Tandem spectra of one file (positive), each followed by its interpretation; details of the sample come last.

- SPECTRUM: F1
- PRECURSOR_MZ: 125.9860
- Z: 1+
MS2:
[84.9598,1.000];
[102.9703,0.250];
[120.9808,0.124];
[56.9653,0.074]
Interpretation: Probably not a sample metabolite as such: calcium adduct ion, CaC3H4NO2+. Confidence 0.65. tR 298 s.

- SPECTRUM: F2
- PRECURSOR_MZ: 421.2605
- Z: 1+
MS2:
[339.2321,1.000] = C23H31O2+ loss of CH6O4;
[126.0219,0.580];
[357.2424,0.560] = C23H33O3+ loss of CH2O2 + H2O;
[95.0855,0.491] = C7H11+;
[121.1012,0.237] = C9H13+;
[93.0698,0.216] = C7H9+;
[321.2220,0.201] = C23H29O+ loss of CH8O5;
[199.1483,0.178] = C15H19+;
[277.2149,0.147] = C18H29O2+ loss of C6H8O4;
[135.1171,0.143] = C10H15+;
[201.1631,0.132] = C15H21+;
[107.0856,0.130] = C8H11+;
[340.2356,0.127];
[81.0701,0.126] = C6H9+;
[421.2573,0.121] = C24H37O6+ (precursor);
[384.2197,0.119];
[67.0546,0.113] = C5H7+;
[159.1169,0.104] = C12H15+
Interpretation: Ion C24H37O6+, likely [M+H]+ of C24H36O6; structure open. Class: Steroids and steroid derivatives. Confidence 0.86. tR 301 s.

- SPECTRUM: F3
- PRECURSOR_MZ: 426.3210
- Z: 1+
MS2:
[355.2633,1.000] = C24H35O2+ loss of H9NO3;
[380.2224,0.528];
[373.2731,0.311] = C24H37O3+ loss of 2 H2O + NH3;
[408.2171,0.288];
[95.0853,0.154] = C7H11+;
[147.1169,0.136] = C11H15+;
[81.0700,0.135] = C6H9+;
[356.2672,0.126];
[159.1170,0.118] = C12H15+;
[145.1014,0.108] = C11H13+;
[105.0702,0.107] = C8H9+;
[93.0699,0.106] = C7H9+;
[245.1542,0.104];
[213.1635,0.098] = C16H21+;
[199.1482,0.091] = C15H19+;
[119.0856,0.090] = C9H11+;
[133.1012,0.089] = C10H13+;
[135.1169,0.088] = C10H15+
Interpretation: Tentatively Muricholic acid, CC(CCC(=O)O)C1CCC2C3C(O)C(O)C4CC(O)CCC4(C)C3CCC12C (C24H40O5, [M+NH4]+). Class: Steroids and steroid derivatives. Confidence 0.51. tR 305 s.
Structure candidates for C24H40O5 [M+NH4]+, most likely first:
Muricholic acid, CC(CCC(=O)O)C1CCC2C3C(O)C(O)C4CC(O)CCC4(C)C3CCC12C, p=51%
3beta,5alpha,6beta-Trihydroxycholan-24-oic Acid, CC(CCC(=O)O)C1CCC2C3CC(O)C4(O)CC(O)CCC4(C)C3CCC12C, p=5%
CC(CCC(=O)O)C1CCC2C3C(O)CC4CC(O)CCC4(C)C3C(O)CC12C, p=5%
CC(CCC(=O)O)C1CC2C3C(O)CC4CC(O)CCC4(C)C3CC(O)C2(C)C1, p=4%
avicholic acid, CC(CCC(=O)O)C1C(O)CC2C3C(O)CC4CC(O)CCC4(C)C3CCC21C, p=4%
none of these, p=31%

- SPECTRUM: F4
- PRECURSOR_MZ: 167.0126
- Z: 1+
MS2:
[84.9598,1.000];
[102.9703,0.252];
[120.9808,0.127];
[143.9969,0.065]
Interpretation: Reads as inorganic or metal-containing ion. Confidence 0.80. tR 298 s.

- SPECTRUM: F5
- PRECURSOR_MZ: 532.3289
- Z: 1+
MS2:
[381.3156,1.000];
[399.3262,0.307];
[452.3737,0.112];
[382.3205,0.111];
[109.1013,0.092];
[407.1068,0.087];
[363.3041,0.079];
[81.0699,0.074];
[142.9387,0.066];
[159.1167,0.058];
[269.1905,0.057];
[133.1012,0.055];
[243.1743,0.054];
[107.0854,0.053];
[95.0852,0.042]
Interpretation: Ion C27H50NO7S+, likely [M+NH4]+ of C27H46O7S; structure open. tR 290 s.

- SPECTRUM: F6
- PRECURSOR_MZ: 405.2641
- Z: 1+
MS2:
[105.0699,1.000] = C8H9+;
[121.0647,0.403] = C8H9O+;
[106.0734,0.180];
[69.0339,0.165] = C4H5O+;
[95.0855,0.164] = C7H11+;
[93.0700,0.153] = C7H9+;
[137.0457,0.151];
[129.0546,0.099] = C6H9O3+;
[221.1155,0.097];
[405.2631,0.090] = C24H37O5+ (precursor);
[107.0857,0.083] = C8H11+;
[369.2420,0.076] = C24H33O3+ loss of 2 H2O;
[147.1168,0.073] = C11H15+;
[149.0954,0.067] = C10H13O+;
[126.0216,0.050];
[81.0700,0.049] = C6H9+;
[121.1016,0.043] = C9H13+;
[145.1015,0.041] = C11H13+
Interpretation: Ion C24H37O5+, likely [M+H]+ of C24H36O5; structure open. Class: Steroids and steroid derivatives. Confidence 0.77. tR 300 s.
Structure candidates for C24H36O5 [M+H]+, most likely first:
2beta,3beta-Dihydroxy-6-oxo-5alpha-chol-7-en-24-oic acid, CC(CCC(=O)O)C1CCC2C3=CC(=O)C4CC(O)C(O)CC4(C)C3CCC21C, p=10%
3alpha,11-Dihydroxy-12-oxo-5beta-chol-9(11)-en-24-oic Acid, CC(CCC(=O)O)C1CCC2C3CCC4CC(O)CCC4(C)C3=C(O)C(=O)C12C, p=7%
3alpha-Hydroxy-1,7-dioxo-5beta-cholan-24-oic Acid, CC(CCC(=O)O)C1CCC2C3C(=O)CC4CC(O)CC(=O)C4(C)C3CCC12C, p=6%
CC(CCC(=O)O)C1CCC2C3C(=O)C(O)C4CC(=O)CCC4(C)C3CCC12C, p=4%
none of these, p=73%

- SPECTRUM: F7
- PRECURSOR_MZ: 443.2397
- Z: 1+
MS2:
[443.2394,1.000] = C24H36NaO6+ (precursor);
[148.0037,0.112];
[149.0957,0.071] = C10H13O+;
[316.2232,0.051];
[151.0754,0.050] = C9H11O2+;
[95.0854,0.046] = C7H11+;
[135.0802,0.042] = C9H11O+;
[105.0699,0.041] = C8H9+;
[81.0701,0.040] = C6H9+;
[93.0701,0.037] = C7H9+;
[107.0852,0.024] = C8H11+;
[119.0855,0.023] = C9H11+;
[145.1010,0.023] = C11H13+;
[121.1011,0.020] = C9H13+;
[187.1483,0.020] = C14H19+;
[147.1165,0.017] = C11H15+;
[173.1324,0.017] = C13H17+;
[161.1324,0.017] = C12H17+
Interpretation: Ion C24H36NaO6+, likely [M+Na]+ of C24H36O6; structure open. Class: Steroids and steroid derivatives. This ion alone may not settle the call. Confidence 0.83. tR 301 s.

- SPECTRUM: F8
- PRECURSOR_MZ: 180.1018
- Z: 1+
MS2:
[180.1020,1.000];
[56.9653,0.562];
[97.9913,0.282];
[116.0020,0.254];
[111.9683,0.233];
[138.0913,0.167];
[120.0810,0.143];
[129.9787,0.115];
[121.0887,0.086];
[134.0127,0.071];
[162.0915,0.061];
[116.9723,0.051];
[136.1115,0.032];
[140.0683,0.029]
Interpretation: The ion is C10H14NO2+. Some main peaks are unassigned, so the spectrum may be mixed. tR 307 s.

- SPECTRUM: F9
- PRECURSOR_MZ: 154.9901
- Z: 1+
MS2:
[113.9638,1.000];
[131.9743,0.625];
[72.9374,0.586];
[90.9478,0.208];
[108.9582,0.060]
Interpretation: Reads as inorganic or metal-containing ion. Confidence 0.80. tR 309 s.

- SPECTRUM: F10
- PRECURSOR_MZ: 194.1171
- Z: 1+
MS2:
[194.1176,1.000] = C11H16NO2+ (precursor);
[135.0440,0.546] = C8H7O2+ loss of C3H9N;
[58.0656,0.150] = C3H8N+ loss of C8H8O2;
[107.0490,0.027] = C7H7O+ loss of C4H9NO;
[89.0598,0.026]
Interpretation: Tentatively (4-carboxyphenyl)methyl-trimethylazanium, C[N+](C)(C)Cc1ccc(C(=O)O)cc1 (C11H16NO2, [M]+). Confidence 0.58. tR 302 s.
Structure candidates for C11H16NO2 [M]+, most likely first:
(4-carboxyphenyl)methyl-trimethylazanium, C[N+](C)(C)Cc1ccc(C(=O)O)cc1, p=58%
(3-carboxyphenyl)methyl-trimethylazanium, C[N+](C)(C)Cc1cccc(C(=O)O)c1, p=6%
none of these, p=36%

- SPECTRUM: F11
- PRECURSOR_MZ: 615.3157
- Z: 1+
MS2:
[313.1517,1.000];
[202.0839,0.809] = C10H13NNaO2+;
[325.1520,0.336];
[146.0577,0.118] = C7H9NNaO+;
[314.1549,0.084];
[615.3161,0.056] = C33H44N4NaO6+ (precursor);
[203.0873,0.042]
Interpretation: Likely Urobilinogen, CCC1=C(C)C(Cc2[nH]c(Cc3[nH]c(CC4NC(=O)C(C)=C4CC)c(C)c3CCC(=O)O)c(CCC(=O)O)c2C)NC1=O (C33H44N4O6, [M+Na]+). Class: Tetrapyrroles and derivatives. Confidence 0.73. tR 302 s.
Structure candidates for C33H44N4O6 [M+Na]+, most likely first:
Urobilinogen, CCC1=C(C)C(Cc2[nH]c(Cc3[nH]c(CC4NC(=O)C(C)=C4CC)c(C)c3CCC(=O)O)c(CCC(=O)O)c2C)NC1=O, p=73%
CCC1=C(C)C(Cc2[nH]c(Cc3[nH]c(CC4NC(=O)C(CC)=C4C)c(C)c3CCC(=O)O)c(CCC(=O)O)c2C)NC1=O, p=8%
none of these, p=19%

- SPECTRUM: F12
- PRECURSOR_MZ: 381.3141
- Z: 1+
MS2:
[381.3144,1.000] = C27H41O+ (precursor);
[363.3015,0.645];
[72.0809,0.222];
[81.0700,0.219] = C6H9+;
[109.1012,0.211] = C8H13+;
[95.0855,0.201] = C7H11+;
[346.2745,0.200];
[173.1327,0.185] = C13H17+;
[69.0703,0.175] = C5H9+;
[107.0857,0.173] = C8H11+;
[105.0700,0.166] = C8H9+;
[145.1012,0.150] = C11H13+;
[159.1170,0.147] = C12H15+;
[133.1010,0.145] = C10H13+;
[93.0700,0.130] = C7H9+;
[131.0858,0.128] = C10H11+;
[292.2277,0.123];
[119.0858,0.122] = C9H11+
Interpretation: Ion formula probably C27H41O+. Confidence 0.80. tR 289 s.

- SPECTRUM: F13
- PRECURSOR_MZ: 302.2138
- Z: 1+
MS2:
[165.1639,1.000] = C12H21+ loss of C4H11NO2S;
[180.1020,0.706];
[285.1879,0.511] = C16H29O2S+ loss of NH3;
[95.0855,0.493] = C7H11+;
[189.1638,0.450] = C14H21+ loss of C2H11NO2S;
[109.1012,0.427] = C8H13+ loss of C8H19NO2S;
[81.0701,0.392] = C6H9+;
[207.1750,0.224] = C14H23O+ loss of C2H9NOS;
[83.0857,0.222] = C6H11+;
[69.0702,0.219] = C5H9+;
[133.1013,0.212] = C10H13+ loss of C6H19NO2S;
[67.0546,0.173] = C5H7+;
[97.1012,0.163] = C7H13+;
[124.0757,0.145] = C7H10NO+ loss of C9H22OS;
[123.1169,0.143] = C9H15+ loss of C7H17NO2S;
[119.0856,0.138] = C9H11+ loss of C7H21NO2S;
[61.0111,0.130] = C2H5S+;
[107.0855,0.130] = C8H11+ loss of C8H21NO2S
Interpretation: Ion formula probably C16H32NO2S+. A better scan would help confirm this. Confidence 0.89. tR 304 s.

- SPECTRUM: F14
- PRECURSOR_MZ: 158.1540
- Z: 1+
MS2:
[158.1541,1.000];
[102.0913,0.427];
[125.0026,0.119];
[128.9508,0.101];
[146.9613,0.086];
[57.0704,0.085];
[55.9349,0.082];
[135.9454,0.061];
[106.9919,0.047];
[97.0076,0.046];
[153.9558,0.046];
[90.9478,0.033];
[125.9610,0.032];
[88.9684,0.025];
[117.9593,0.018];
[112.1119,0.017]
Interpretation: Ion C9H20NO+, likely [M+H]+ of C9H19NO; structure open. tR 303 s.

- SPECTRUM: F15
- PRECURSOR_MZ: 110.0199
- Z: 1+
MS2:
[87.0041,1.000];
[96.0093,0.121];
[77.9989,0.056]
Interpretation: Probably not a sample metabolite as such: magnesium adduct ion, MgC2H4N3O+. A better scan would help confirm this. Confidence 0.90. tR 304 s.

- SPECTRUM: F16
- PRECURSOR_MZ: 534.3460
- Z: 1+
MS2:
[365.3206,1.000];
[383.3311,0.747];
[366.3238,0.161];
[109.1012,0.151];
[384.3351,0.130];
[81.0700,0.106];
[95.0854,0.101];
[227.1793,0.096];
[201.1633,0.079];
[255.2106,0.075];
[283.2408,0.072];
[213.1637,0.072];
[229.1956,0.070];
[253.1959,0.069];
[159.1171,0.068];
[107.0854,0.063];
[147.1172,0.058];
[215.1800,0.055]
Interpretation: Low-mass fragments fit 159.1171 C12H15+, 147.1172 C11H15+, 109.1012 C8H13+, 107.0854 C8H11+, 95.0854 C7H11+, 81.0700 C6H9+. No confident formula. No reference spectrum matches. tR 296 s.

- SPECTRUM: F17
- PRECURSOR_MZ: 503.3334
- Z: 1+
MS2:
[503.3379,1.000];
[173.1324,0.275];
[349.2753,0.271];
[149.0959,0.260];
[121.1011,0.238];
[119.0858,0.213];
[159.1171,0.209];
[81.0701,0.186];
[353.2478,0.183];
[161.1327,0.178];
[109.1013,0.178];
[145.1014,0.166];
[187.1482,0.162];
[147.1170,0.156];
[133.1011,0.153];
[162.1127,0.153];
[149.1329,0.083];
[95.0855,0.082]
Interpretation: Low-mass fragments fit 173.1324 C13H17+, 162.1127 C7H16NO3+, 161.1327 C12H17+, 159.1171 C12H15+, 149.1329 C11H17+, 147.1170 C11H15+, 145.1014 C11H13+, 133.1011 C10H13+, 121.1011 C9H13+, 119.0858 C9H11+, 109.1013 C8H13+, 95.0855 C7H11+, 81.0701 C6H9+. Candidate ion formulas, none certain: C25H47N2O8+ 0.22. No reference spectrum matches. tR 293 s.

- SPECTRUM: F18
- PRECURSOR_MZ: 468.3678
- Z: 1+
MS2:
[137.0599,1.000] = C8H9O2+;
[397.3104,0.636] = C27H41O2+ loss of H9NO3;
[379.3005,0.342] = C27H39O+ loss of H11NO4;
[119.0160,0.311];
[107.0856,0.254] = C8H11+;
[93.0701,0.252] = C7H9+;
[95.0857,0.241] = C7H11+;
[159.1173,0.235] = C12H15+;
[126.0222,0.226];
[415.3201,0.200] = C27H43O3+ loss of 2 H2O + NH3;
[136.0430,0.192];
[253.1960,0.191] = C19H25+;
[109.1014,0.186] = C8H13+;
[119.0860,0.183] = C9H11+;
[145.1015,0.181] = C11H13+;
[147.1172,0.180] = C11H15+;
[133.1016,0.176] = C10H13+;
[85.0287,0.167] = C4H5O2+
Interpretation: Tentatively trihydroxycholestanoic acid, CC(CCCC(C)C1CCC2C3C(O)CC4CC(O)CCC4(C)C3CC(O)C12C)C(=O)O (C27H46O5, [M+NH4]+). Class: Steroids and steroid derivatives. A better scan would help confirm this. Confidence 0.65. tR 310 s.
Structure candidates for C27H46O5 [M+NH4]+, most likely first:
trihydroxycholestanoic acid, CC(CCCC(C)C1CCC2C3C(O)CC4CC(O)CCC4(C)C3CC(O)C12C)C(=O)O, p=65%
CC(CCCC(C)C1CC(O)C2C3C(O)CC4CC(O)CCC4(C)C3CCC12C)C(=O)O, p=3%
none of these, p=32%

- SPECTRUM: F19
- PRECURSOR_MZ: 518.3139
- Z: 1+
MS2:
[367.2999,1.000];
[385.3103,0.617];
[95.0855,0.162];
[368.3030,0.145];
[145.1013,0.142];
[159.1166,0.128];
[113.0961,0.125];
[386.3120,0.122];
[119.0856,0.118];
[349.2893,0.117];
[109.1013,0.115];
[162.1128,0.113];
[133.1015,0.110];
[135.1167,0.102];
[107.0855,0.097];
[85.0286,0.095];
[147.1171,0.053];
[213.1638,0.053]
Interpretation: The ion is C26H48NO7S+. tR 291 s.

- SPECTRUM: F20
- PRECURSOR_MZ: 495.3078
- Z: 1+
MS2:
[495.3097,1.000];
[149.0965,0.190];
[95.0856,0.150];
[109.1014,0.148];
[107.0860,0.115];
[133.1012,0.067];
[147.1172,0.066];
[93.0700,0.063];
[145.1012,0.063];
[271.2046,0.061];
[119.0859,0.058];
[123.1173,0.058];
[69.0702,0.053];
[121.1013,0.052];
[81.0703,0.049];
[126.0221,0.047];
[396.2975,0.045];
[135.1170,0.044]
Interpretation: Low-mass fragments fit 149.0965 C10H13O+, 147.1172 C11H15+, 145.1012 C11H13+, 135.1170 C10H15+, 133.1012 C10H13+, 123.1173 C9H15+, 121.1013 C9H13+, 119.0859 C9H11+, 109.1014 C8H13+, 107.0860 C8H11+, 95.0856 C7H11+, 93.0700 C7H9+, 81.0703 C6H9+, 69.0702 C5H9+. Candidate ion formulas, none certain: C26H43N2O7+ 0.17. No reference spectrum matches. tR 293 s.

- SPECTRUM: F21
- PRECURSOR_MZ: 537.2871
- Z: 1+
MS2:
[149.0962,1.000] = C10H13O+;
[95.0856,0.328] = C7H11+;
[109.1009,0.253] = C8H13+;
[175.1477,0.226] = C13H19+;
[121.1011,0.214] = C9H13+;
[173.1326,0.213] = C13H17+;
[189.1639,0.205] = C14H21+;
[119.0853,0.205] = C9H11+;
[107.0855,0.191] = C8H11+;
[187.1481,0.183] = C14H19+;
[159.1169,0.182] = C12H15+;
[147.1172,0.179] = C11H15+;
[81.0700,0.172] = C6H9+;
[161.1327,0.163] = C12H17+;
[145.1012,0.162] = C11H13+;
[135.1171,0.151] = C10H15+;
[185.1327,0.142] = C14H17+;
[177.1638,0.137] = C13H21+
Interpretation: Ion formula probably C27H46NaO7S+. This ion alone may not settle the call. Confidence 0.63. tR 289 s.

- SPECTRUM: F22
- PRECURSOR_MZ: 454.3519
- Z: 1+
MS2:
[123.0553,1.000];
[95.0854,0.460] = C7H11+;
[121.1012,0.459] = C9H13+;
[107.0853,0.446] = C8H11+;
[81.0699,0.441] = C6H9+;
[85.0283,0.431] = C4H5O2+;
[159.1170,0.410] = C12H15+;
[109.1012,0.408] = C8H13+;
[149.0962,0.348] = C10H13O+;
[133.1013,0.334] = C10H13+;
[187.1481,0.329] = C14H19+;
[173.1328,0.315] = C13H17+;
[145.1011,0.307] = C11H13+;
[365.3212,0.301];
[147.1170,0.297] = C11H15+;
[413.2657,0.269];
[93.0700,0.269] = C7H9+;
[119.0856,0.242] = C9H11+
Interpretation: Ion C26H48NO5+, likely [M+NH4]+ of C26H44O5; structure open. Confidence 0.85. tR 296 s.

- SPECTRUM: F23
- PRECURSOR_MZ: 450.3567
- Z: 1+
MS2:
[397.3101,1.000] = C27H41O2+ loss of 2 H2O + NH3;
[415.3211,0.328] = C27H43O3+ loss of H2O + NH3;
[398.3137,0.126];
[159.1168,0.113] = C12H15+;
[145.1013,0.106] = C11H13+;
[95.0855,0.092] = C7H11+;
[213.1632,0.087] = C16H21+;
[107.0854,0.082] = C8H11+;
[109.1011,0.078] = C8H13+;
[81.0699,0.078] = C6H9+;
[255.2108,0.076];
[227.1794,0.075] = C17H23+;
[173.1323,0.063] = C13H17+;
[121.1011,0.063] = C9H13+;
[241.1957,0.062] = C18H25+;
[215.1796,0.053] = C16H23+;
[199.1479,0.052] = C15H19+;
[147.1168,0.048] = C11H15+
Interpretation: Ion C27H48NO4+, likely [M+NH4]+ of C27H44O4; structure open. Class: Steroids and steroid derivatives. Confidence 0.90. tR 298 s.
Structure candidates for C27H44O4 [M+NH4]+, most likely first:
3beta,7alpha-Dihydroxy-5-cholestenoate, CC(CCCC(C)C1CCC2C3C(O)C=C4CC(O)CCC4(C)C3CCC12C)C(=O)O, p=17%
CC(CCCC(C)C1CCC2C3=CCC4CC(O)CCC4(C)C3CC(O)C21C)C(=O)O (in silico), p=3%
none of these, p=80%

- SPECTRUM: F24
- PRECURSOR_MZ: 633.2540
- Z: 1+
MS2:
[299.1383,1.000] = C17H19N2O3+;
[255.1127,0.163] = C15H15N2O2+;
[633.2562,0.125] = C33H37N4O9+ (precursor);
[301.1175,0.107] = C16H17N2O4+;
[300.1414,0.092];
[271.1425,0.081];
[429.1652,0.080] = C22H25N2O7+;
[427.1495,0.078] = C22H23N2O7+;
[205.0972,0.074] = C11H13N2O2+;
[286.1297,0.066] = C13H20NO6+;
[327.1341,0.062] = C18H19N2O4+;
[283.1078,0.062] = C16H15N2O3+;
[271.1104,0.059];
[190.0866,0.048] = C11H12NO2+;
[148.0755,0.041] = C9H10NO+;
[187.0862,0.041] = C11H11N2O+;
[188.0710,0.040] = C11H10NO2+
Interpretation: Ion formula probably C33H37N4O9+. Confidence 0.66. tR 299 s.

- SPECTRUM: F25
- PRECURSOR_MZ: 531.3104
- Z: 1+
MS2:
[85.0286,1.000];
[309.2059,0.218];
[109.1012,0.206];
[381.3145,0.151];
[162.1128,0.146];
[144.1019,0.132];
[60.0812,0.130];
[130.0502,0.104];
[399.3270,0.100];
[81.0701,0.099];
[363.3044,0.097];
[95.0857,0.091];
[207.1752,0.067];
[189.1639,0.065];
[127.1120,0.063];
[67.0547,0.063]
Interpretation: Low-mass fragments fit 162.1128 C7H16NO3+, 130.0502 C5H8NO3+, 127.1120 C8H15O+, 109.1012 C8H13+, 95.0857 C7H11+, 85.0286 C4H5O2+, 81.0701 C6H9+, 67.0547 C5H7+, 60.0812 C3H10N+. No confident formula. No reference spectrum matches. tR 297 s.
